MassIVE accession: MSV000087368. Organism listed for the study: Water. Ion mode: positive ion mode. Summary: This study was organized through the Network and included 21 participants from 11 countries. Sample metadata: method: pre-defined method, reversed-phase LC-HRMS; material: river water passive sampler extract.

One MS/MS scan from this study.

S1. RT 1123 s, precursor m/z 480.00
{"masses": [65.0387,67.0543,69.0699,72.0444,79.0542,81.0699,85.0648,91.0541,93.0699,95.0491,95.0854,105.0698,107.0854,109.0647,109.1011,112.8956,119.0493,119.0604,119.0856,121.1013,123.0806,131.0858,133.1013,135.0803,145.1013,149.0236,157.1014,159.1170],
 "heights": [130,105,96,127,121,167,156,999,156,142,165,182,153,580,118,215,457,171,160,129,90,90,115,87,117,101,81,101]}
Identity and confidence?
Small ions: 159.1170 C12H15+, 157.1014 C12H13+, 145.1013 C11H13+, 135.0803 C9H11O+, 133.1013 C10H13+, 131.0858 C10H11+, 123.0806 C8H11O+, 121.1013 C9H13+, 119.0856 C9H11+, 119.0604 C7H7N2+, 109.1011 C8H13+, 109.0647 C7H9O+, 107.0854 C8H11+, 105.0698 C8H9+, 95.0854 C7H11+, 95.0491 C6H7O+, 93.0699 C7H9+, 91.0541 C7H7+, 85.0648 C5H9O+, 81.0699 C6H9+, 79.0542 C6H7+, 72.0444 C3H6NO+, 69.0699 C5H9+, 67.0543 C5H7+, 65.0387 C5H5+. Commonly read as 91.0541 (benzyl or tropylium), though other structures fit.
